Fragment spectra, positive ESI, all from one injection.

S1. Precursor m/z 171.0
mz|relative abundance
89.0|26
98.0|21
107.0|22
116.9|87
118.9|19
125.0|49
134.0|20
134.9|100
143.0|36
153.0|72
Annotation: Likely inorganic or metal-containing ion. Retention time: 1.7 min.

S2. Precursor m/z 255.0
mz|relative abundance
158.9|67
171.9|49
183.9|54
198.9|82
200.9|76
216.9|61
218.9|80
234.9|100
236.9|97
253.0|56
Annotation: Likely inorganic or metal-containing ion. Retention time: 1.7 min.

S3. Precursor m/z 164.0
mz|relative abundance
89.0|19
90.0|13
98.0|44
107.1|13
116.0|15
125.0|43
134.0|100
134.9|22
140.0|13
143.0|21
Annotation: Likely inorganic or metal-containing ion. Retention time: 1.7 min.

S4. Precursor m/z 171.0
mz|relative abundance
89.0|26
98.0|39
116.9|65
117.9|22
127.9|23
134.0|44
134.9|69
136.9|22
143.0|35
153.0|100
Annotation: Likely inorganic or metal-containing ion. Retention time: 1.7 min.

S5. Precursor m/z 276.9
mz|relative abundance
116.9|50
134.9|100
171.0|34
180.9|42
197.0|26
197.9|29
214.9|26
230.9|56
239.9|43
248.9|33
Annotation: Likely inorganic or metal-containing ion. Retention time: 1.7 min.

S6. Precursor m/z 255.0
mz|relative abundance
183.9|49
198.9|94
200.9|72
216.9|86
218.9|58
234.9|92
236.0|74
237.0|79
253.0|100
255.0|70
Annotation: Likely inorganic or metal-containing ion. Retention time: 1.7 min.

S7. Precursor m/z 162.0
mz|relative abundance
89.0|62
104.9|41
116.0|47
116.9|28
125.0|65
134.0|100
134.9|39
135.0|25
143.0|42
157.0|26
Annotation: Likely inorganic or metal-containing ion. Retention time: 1.7 min.

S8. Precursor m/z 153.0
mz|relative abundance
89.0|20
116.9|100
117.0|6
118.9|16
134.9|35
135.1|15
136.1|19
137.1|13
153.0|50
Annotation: Likely inorganic or metal-containing ion. Retention time: 1.7 min.

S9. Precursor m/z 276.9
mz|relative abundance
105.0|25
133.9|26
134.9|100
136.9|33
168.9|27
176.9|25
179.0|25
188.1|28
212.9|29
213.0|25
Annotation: Likely inorganic or metal-containing ion. Retention time: 1.7 min.

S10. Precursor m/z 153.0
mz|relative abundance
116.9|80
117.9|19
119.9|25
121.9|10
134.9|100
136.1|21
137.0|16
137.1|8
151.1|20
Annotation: Likely inorganic or metal-containing ion. Retention time: 1.8 min.

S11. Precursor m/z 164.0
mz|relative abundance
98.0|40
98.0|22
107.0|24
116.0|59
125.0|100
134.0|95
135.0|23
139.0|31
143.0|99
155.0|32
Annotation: Likely inorganic or metal-containing ion. Retention time: 1.8 min.

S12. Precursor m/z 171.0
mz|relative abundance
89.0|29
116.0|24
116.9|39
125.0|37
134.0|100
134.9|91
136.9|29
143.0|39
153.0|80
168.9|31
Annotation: Likely inorganic or metal-containing ion. Retention time: 1.8 min.

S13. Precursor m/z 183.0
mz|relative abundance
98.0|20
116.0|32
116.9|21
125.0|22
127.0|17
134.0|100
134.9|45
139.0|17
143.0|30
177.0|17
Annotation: Likely inorganic or metal-containing ion. Retention time: 1.8 min.

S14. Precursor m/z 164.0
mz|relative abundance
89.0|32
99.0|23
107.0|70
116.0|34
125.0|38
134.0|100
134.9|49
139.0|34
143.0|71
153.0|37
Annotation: Likely inorganic or metal-containing ion. Retention time: 1.8 min.

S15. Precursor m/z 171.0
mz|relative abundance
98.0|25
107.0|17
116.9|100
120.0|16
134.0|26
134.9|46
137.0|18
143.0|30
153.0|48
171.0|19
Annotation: Likely inorganic or metal-containing ion. Retention time: 1.8 min.

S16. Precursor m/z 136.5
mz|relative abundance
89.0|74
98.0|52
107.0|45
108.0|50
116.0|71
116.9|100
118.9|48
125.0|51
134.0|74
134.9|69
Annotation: Likely inorganic or metal-containing ion. Retention time: 1.8 min.

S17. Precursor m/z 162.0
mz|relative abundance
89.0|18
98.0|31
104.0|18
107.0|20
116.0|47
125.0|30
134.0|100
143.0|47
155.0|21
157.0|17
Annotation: Likely inorganic or metal-containing ion. A better scan would help confirm this. Retention time: 1.9 min.

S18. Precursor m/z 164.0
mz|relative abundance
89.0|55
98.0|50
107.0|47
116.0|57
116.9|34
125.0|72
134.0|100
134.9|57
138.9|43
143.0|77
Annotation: Likely inorganic or metal-containing ion. Retention time: 1.9 min.

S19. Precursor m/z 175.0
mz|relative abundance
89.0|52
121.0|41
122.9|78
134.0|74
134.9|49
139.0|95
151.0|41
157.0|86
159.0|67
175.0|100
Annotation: Likely inorganic or metal-containing ion. Retention time: 1.9 min.

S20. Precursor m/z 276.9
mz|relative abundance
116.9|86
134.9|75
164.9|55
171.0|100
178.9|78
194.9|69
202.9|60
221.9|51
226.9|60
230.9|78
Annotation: Likely inorganic or metal-containing ion. Retention time: 1.9 min.

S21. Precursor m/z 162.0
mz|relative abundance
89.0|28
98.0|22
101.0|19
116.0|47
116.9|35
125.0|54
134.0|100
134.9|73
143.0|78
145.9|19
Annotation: Likely inorganic or metal-containing ion. Retention time: 1.9 min.

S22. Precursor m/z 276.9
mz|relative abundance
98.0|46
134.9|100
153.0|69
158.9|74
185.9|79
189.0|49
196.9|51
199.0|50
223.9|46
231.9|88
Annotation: Likely inorganic or metal-containing ion. Retention time: 1.9 min.

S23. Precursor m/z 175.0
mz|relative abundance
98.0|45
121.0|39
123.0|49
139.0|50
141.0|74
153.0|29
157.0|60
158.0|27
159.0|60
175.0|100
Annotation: Likely inorganic or metal-containing ion. Retention time: 1.9 min.

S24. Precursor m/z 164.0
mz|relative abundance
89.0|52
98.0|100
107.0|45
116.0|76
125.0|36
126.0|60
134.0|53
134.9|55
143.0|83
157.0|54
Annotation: Likely inorganic or metal-containing ion. Retention time: 1.9 min.

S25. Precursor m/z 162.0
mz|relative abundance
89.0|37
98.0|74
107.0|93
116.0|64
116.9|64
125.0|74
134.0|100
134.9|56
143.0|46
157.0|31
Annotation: Likely inorganic or metal-containing ion. Retention time: 2.0 min.

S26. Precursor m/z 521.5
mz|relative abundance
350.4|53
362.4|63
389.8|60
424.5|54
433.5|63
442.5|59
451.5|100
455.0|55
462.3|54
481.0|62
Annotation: Likely inorganic or metal-containing ion. Retention time: 2.0 min.

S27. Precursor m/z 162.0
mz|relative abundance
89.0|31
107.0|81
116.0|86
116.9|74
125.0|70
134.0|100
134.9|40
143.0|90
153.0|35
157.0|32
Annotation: Likely inorganic or metal-containing ion. Retention time: 2.0 min.

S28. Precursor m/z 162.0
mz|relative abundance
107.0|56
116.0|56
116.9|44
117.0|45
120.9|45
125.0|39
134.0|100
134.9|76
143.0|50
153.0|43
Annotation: Likely inorganic or metal-containing ion. Retention time: 2.0 min.

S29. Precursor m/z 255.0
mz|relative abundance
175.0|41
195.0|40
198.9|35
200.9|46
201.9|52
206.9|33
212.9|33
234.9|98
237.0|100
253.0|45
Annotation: Likely inorganic or metal-containing ion. Retention time: 2.0 min.

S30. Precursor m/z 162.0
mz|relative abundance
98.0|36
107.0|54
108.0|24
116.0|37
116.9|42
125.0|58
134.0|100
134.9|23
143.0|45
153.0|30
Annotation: Likely inorganic or metal-containing ion. Retention time: 2.1 min.

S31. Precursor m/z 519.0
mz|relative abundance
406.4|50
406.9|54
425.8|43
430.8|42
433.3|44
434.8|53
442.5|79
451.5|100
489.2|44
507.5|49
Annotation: Likely inorganic or metal-containing ion. Retention time: 2.1 min.

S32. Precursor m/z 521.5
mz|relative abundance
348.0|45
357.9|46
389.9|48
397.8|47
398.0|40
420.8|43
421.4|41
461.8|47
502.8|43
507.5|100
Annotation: Likely inorganic or metal-containing ion. Retention time: 2.1 min.

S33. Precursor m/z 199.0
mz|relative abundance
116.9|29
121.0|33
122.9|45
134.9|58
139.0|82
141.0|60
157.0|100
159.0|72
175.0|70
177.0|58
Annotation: Likely inorganic or metal-containing ion. Retention time: 2.1 min.

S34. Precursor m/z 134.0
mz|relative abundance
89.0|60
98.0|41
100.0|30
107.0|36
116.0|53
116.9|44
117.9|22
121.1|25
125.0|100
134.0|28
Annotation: Likely inorganic or metal-containing ion. Retention time: 2.1 min.

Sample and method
Organism or sample type: Homo sapiens
MS platform: maXis
Extract: ethyl acetate then methanol
Clinical group: cystic fibrosis
Material: sputum
Method: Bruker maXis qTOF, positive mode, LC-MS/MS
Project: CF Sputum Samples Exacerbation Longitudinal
